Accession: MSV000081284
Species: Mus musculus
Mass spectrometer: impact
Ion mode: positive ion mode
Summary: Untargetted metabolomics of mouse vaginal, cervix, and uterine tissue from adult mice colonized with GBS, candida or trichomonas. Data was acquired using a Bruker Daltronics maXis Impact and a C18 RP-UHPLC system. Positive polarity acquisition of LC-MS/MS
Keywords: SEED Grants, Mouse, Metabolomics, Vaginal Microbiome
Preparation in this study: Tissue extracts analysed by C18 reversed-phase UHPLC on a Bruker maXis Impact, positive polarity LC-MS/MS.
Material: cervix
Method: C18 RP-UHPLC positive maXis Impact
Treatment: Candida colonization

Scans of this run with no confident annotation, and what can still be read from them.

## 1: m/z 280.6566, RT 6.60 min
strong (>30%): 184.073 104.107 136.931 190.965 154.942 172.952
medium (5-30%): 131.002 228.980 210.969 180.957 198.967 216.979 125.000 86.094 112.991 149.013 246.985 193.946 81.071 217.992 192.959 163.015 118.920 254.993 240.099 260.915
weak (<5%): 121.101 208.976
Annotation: Reads as inorganic or metal-containing ion. This scan alone may not settle the call.

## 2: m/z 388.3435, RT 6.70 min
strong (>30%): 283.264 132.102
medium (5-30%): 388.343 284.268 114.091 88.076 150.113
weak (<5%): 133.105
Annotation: [M+H]+ of C22H45NO4; probably 2-[bis(2-hydroxyethyl)amino]ethyl hexadecanoate, CCCCCCCCCCCCCCCC(=O)OCCN(CCO)CCO or a near isomer.
Structure candidates for C22H45NO4 [M+H]+, most likely first: 0.71 2-[bis(2-hydroxyethyl)amino]ethyl hexadecanoate, CCCCCCCCCCCCCCCC(=O)OCCN(CCO)CCO; 0.29 something else
Peak assignments: 88.076 = C4H10NO+; 114.091 = C6H12NO+; 132.102 = C6H14NO2+; 150.113 = C6H16NO3+; 283.264 = C18H35O2+; 388.343 = precursor

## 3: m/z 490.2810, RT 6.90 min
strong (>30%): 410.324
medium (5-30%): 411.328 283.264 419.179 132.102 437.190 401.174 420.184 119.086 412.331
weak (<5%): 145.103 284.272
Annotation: C22H45NNaO7S+; most likely C22H45NO7S as [M+Na]+. No structure assigned.
Structure candidates for C22H45NO7S [M+Na]+, most likely first: 0.20 CCCCCCCCCCCCCCCC(=O)OCCN(CCO)CCOS(=O)(=O)O (in silico); 0.80 something else
Peak assignments: 119.086 = C9H11+; 132.102 = C6H14NO2+; 283.264 = C18H35O2+; 410.324 = C22H45NNaO4+ loss of SO3

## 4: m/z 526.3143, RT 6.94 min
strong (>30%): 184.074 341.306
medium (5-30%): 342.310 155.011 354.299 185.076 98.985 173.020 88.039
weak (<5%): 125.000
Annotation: A weak lead: LPS 18:0, C24H48NO9P, [M+H]+.
Peak assignments: 88.039 = C3H6NO2+; 98.985 = H4O4P+; 155.011 = C3H8O5P+; 184.074 = C5H15NO4P+; 341.306 = C21H41O3+

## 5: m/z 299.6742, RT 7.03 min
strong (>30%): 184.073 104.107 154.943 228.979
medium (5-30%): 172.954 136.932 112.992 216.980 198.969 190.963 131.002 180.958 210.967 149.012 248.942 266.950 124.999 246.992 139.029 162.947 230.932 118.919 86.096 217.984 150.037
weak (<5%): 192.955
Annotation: By mass alone: 86.096 C5H12N+. No formula scored well. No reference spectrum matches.

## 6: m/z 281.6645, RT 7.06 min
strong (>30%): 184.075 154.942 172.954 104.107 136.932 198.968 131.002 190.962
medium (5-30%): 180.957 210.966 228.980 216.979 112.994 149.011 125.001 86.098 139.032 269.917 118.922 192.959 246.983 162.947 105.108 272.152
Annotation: Reads as inorganic or metal-containing ion. This scan alone may not settle the call.

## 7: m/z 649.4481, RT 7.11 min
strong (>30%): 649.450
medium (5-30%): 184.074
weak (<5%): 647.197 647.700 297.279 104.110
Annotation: Candidate ion formulas, none certain: C41H61O6+ (score 0.13, explains 53%). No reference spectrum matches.

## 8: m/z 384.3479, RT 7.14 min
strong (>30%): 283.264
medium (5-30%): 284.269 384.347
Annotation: Tentative composition C23H46NO3+.
Peak assignments: 283.264 = C18H35O2+; 384.347 = precursor

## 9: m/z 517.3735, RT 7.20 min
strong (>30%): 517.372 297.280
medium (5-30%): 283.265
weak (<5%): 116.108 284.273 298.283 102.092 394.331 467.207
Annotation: Tentative composition C26H54NaO8+. Another ion of the same compound would help confirm this.
Peak assignments: 283.265 = C18H35O2+; 297.280 = C19H37O2+; 517.372 = precursor

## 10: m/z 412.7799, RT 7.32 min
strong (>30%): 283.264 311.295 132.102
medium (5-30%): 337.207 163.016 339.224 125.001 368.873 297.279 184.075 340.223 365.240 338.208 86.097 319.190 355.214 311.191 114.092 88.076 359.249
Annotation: By mass alone: 132.102 C6H14NO2+, 114.092 C6H12NO+, 88.076 C4H10NO+, 86.097 C5H12N+. No formula scored well. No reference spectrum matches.

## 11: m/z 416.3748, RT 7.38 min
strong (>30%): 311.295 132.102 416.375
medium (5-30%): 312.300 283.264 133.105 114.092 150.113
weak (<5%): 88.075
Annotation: [M+H]+ of C24H49NO4; a weak lead is CCCCCCCCCCCCCCCCCC(=O)OCCN(CCO)CCO or something close to it. Likely class: Fatty Acyls.
Structure candidates for C24H49NO4 [M+H]+, most likely first: 0.63 CCCCCCCCCCCCCCCCCC(=O)OCCN(CCO)CCO; 0.37 something else
Peak assignments: 114.092 = C6H12NO+; 132.102 = C6H14NO2+; 150.113 = C6H16NO3+; 283.264 = C18H35O2+; 311.295 = C20H39O2+; 416.375 = precursor

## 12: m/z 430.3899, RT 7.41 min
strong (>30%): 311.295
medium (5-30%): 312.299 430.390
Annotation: [M]+ of C25H52NO4; a weak lead is bis(2-hydroxyethyl)-methyl-(2-octadecanoyloxyethyl)azanium, CCCCCCCCCCCCCCCCCC(=O)OCC[N+](C)(CCO)CCO or something close to it.
Structure candidates, most likely first: 0.62 bis(2-hydroxyethyl)-methyl-(2-octadecanoyloxyethyl)azanium, CCCCCCCCCCCCCCCCCC(=O)OCC[N+](C)(CCO)CCO as [M]+; 0.04 2-(2-prop-2-enoxyethoxy)ethyl octadecanoate, C=CCOCCOCCOC(=O)CCCCCCCCCCCCCCCCC as [M+NH4]+; 0.03 2-[2-[2-(methylamino)ethoxy]ethoxy]ethyl octadecanoate, CCCCCCCCCCCCCCCCCC(=O)OCCOCCOCCNC as [M+H]+; 0.31 something else
Peak assignments: 311.295 = C20H39O2+; 430.390 = precursor

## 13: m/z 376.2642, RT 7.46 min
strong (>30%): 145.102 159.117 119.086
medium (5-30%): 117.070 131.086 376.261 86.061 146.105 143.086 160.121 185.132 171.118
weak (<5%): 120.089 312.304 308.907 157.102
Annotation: C26H34NO+; most likely C26H33NO as [M+H]+. No structure assigned.
Peak assignments: 86.061 = C4H8NO+; 117.070 = C9H9+; 119.086 = C9H11+; 131.086 = C10H11+; 143.086 = C11H11+; 145.102 = C11H13+; 159.117 = C12H15+; 171.118 = C13H15+; 376.261 = precursor

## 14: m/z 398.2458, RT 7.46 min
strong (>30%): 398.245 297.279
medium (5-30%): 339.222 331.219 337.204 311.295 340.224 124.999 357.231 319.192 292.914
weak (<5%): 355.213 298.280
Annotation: Ion formula C26H33NNaO+; adduct and structure open. Another ion of the same compound would help confirm this.

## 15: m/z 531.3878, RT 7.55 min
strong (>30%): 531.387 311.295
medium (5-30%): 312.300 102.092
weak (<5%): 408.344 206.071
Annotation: C27H56NaO8+; most likely C27H56O8 as [M+Na]+. No structure assigned. Another ion of the same compound would help confirm this.
Peak assignments: 311.295 = C20H39O2+; 531.387 = precursor
